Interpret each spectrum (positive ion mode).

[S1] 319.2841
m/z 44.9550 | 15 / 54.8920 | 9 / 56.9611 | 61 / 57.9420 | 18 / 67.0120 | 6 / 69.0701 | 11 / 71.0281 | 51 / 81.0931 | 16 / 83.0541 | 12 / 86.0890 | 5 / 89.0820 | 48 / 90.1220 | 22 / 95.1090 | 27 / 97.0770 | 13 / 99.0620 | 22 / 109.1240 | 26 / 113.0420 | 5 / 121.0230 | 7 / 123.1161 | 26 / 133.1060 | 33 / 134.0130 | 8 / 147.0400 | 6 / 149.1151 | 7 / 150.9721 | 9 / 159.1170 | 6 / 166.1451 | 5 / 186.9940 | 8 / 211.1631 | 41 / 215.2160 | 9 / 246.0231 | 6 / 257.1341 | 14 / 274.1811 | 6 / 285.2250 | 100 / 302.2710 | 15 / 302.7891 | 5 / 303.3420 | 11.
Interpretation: Ion formula C18H39O4+; adduct and structure open. A better scan would help confirm this. Some main peaks are unassigned, so the spectrum may be mixed. RT 16.2 min.

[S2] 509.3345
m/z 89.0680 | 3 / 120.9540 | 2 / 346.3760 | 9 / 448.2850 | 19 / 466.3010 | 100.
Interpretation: Ion formula probably C24H50N2O7P+. A better scan would help confirm this. RT 16.2 min.

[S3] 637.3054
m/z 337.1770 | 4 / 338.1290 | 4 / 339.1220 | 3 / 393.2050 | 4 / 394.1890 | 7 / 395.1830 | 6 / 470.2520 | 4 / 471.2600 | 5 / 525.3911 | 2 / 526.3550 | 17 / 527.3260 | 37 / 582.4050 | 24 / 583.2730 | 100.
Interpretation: Ion formula probably C33H51O8P2+. This ion alone may not settle the call. Estimated probability 0.72. RT 16.3 min.
Assigned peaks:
  527.3260 = C32H48O4P+
  583.2730 = C33H45O5P2+

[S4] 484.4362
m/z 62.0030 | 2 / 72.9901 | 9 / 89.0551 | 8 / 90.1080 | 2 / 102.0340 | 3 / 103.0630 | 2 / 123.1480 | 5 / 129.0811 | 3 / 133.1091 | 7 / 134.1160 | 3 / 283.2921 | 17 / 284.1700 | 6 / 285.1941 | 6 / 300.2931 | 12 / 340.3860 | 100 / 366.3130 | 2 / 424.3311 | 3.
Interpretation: Ion formula probably C29H58NO4+. A better scan would help confirm this. Some main peaks are unassigned, so the spectrum may be mixed. RT 16.3 min.

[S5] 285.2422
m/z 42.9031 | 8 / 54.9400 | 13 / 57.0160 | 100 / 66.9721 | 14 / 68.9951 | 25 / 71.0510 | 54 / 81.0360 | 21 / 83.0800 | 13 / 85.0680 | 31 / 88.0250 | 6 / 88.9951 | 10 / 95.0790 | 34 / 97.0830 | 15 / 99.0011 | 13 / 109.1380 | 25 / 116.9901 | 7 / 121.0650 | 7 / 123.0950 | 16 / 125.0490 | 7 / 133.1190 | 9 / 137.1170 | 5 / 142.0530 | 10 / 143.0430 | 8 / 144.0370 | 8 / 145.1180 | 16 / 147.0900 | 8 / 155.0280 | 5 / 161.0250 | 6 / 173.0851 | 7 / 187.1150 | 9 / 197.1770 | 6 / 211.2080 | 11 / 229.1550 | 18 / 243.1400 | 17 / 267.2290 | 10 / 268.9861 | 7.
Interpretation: Ion formula C17H33O3+; adduct and structure open. A better scan would help confirm this. Some main peaks are unassigned, so the spectrum may be mixed. RT 16.3 min.

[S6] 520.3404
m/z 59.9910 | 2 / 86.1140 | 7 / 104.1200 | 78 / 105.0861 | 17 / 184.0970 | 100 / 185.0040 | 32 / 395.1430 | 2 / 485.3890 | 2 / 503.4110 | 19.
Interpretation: Ion formula C26H51NO7P+; adduct and structure open. A better scan would help confirm this. RT 16.3 min.

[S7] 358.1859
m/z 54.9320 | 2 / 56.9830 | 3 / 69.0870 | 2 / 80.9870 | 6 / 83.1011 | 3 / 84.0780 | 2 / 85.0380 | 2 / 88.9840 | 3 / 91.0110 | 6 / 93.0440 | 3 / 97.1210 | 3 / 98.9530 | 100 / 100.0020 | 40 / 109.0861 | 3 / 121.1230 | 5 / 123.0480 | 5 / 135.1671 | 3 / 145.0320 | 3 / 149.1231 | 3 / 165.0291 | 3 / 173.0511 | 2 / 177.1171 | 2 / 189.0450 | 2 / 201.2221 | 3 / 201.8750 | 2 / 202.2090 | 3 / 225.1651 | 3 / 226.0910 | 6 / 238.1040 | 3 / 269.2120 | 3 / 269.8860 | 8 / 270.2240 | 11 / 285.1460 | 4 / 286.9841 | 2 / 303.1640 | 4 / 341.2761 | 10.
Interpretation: Ion formula C17H28NO7+; adduct and structure open. A better scan would help confirm this. Some main peaks are unassigned, so the spectrum may be mixed. RT 16.3 min.

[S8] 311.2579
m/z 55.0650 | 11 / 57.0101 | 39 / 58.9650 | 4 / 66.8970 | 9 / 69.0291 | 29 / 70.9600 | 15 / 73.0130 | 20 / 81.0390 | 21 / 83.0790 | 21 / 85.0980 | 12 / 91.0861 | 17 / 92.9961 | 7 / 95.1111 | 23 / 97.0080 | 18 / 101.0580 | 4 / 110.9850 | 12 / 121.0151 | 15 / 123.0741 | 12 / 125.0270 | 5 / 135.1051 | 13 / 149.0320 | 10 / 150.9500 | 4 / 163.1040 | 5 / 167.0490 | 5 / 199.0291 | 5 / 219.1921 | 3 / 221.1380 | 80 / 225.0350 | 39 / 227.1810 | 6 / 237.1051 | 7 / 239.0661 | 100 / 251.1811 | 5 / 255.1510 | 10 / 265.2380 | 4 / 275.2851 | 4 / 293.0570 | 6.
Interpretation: Ion formula C19H35O3+; adduct and structure open. A better scan would help confirm this. Some main peaks are unassigned, so the spectrum may be mixed. RT 16.3 min.

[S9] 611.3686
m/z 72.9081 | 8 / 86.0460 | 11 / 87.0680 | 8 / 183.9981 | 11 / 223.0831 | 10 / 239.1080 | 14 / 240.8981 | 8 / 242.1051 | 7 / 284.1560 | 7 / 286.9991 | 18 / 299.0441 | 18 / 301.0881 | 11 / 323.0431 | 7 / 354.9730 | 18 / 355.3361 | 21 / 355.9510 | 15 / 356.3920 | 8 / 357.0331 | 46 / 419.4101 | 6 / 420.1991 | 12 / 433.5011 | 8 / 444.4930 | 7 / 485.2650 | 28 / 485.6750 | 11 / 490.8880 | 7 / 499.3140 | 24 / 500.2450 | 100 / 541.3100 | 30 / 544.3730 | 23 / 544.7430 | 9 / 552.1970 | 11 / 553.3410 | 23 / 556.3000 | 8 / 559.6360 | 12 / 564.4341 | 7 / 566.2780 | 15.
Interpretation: Ion formula probably C31H57NaO8P+. This ion alone may not settle the call. Some main peaks are unassigned, so the spectrum may be mixed. RT 16.3 min.

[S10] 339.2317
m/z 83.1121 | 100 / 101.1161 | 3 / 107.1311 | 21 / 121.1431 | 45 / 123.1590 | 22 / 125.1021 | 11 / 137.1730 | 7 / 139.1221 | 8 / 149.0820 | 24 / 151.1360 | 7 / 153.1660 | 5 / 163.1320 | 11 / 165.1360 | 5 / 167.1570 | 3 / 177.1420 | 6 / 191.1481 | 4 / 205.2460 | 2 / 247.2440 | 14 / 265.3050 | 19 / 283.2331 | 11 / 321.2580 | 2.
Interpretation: Unknown. RT 16.3 min.

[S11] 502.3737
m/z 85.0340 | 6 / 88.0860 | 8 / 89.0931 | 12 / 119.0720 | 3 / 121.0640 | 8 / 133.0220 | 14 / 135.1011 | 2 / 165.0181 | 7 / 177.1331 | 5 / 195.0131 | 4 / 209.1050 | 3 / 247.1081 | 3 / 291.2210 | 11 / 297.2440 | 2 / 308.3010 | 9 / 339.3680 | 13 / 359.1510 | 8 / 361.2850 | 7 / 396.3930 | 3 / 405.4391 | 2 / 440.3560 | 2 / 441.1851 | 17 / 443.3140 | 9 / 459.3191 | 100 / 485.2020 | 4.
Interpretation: Ion formula probably C27H52NO7+. Estimated probability 0.57. RT 16.3 min.
Assigned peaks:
  121.0640 = C8H9O+
  165.0181 = C8H5O4+

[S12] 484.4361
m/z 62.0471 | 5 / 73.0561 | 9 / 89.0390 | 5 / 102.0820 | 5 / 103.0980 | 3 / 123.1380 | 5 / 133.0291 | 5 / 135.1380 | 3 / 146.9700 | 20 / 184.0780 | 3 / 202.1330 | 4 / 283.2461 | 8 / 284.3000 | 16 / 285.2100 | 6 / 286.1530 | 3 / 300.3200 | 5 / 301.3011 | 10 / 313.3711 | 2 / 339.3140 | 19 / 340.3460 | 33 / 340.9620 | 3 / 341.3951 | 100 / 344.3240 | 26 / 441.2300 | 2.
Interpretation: Ion formula probably C29H58NO4+. Some main peaks are unassigned, so the spectrum may be mixed. RT 16.3 min.

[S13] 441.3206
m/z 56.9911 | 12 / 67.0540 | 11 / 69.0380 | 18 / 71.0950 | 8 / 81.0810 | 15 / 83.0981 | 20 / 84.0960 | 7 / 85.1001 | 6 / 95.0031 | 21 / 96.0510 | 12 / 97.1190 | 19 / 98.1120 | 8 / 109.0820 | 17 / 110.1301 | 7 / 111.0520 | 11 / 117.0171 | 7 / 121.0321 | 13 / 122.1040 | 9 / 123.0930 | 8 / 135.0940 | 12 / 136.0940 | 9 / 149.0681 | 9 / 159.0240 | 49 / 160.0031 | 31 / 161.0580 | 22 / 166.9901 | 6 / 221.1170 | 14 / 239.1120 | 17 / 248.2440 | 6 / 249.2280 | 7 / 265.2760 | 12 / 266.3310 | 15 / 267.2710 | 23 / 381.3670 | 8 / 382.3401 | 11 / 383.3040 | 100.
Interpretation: Ion formula C25H45O6+; adduct and structure open. A better scan would help confirm this. Some main peaks are unassigned, so the spectrum may be mixed. RT 16.3 min.

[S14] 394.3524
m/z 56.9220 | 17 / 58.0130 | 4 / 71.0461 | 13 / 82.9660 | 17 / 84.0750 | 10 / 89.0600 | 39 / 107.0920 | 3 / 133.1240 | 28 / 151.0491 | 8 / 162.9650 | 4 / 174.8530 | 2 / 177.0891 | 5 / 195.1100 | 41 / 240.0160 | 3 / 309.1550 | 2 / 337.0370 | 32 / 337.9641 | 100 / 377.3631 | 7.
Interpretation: Ion formula C21H48NO5+; adduct and structure open. A better scan would help confirm this. Some main peaks are unassigned, so the spectrum may be mixed. RT 16.3 min.

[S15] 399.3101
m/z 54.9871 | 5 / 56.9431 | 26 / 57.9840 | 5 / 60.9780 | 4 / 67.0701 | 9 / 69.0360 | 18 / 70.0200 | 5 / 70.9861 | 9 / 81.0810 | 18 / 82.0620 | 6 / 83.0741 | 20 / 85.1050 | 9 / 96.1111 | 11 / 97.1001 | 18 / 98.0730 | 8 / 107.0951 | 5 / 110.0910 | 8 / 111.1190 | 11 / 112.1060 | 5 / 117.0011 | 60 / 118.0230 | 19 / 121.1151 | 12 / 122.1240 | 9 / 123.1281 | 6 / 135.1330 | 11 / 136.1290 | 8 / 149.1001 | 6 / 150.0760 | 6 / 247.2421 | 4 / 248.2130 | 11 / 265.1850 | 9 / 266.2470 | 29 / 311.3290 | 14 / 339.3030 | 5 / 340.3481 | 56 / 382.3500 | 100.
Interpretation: Ion formula C23H43O5+; adduct and structure open. A better scan would help confirm this. Some main peaks are unassigned, so the spectrum may be mixed. RT 16.3 min.

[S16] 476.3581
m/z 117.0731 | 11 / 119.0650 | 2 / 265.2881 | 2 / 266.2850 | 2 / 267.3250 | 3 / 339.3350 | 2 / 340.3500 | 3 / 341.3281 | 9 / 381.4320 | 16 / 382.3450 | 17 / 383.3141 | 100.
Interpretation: Reads as siloxane background ion. A better scan would help confirm this. Estimated probability 0.93. RT 16.3 min.

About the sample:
Species: Homo sapiens
MS platform: Orbitrap Eclipse
Preparation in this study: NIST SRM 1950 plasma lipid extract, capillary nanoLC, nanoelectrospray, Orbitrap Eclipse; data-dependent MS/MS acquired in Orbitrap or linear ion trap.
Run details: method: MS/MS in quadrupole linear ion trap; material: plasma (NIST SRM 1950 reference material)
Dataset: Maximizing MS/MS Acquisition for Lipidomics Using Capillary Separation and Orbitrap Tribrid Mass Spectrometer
Tags: lipidomics, nanoLC, tribrid instrument
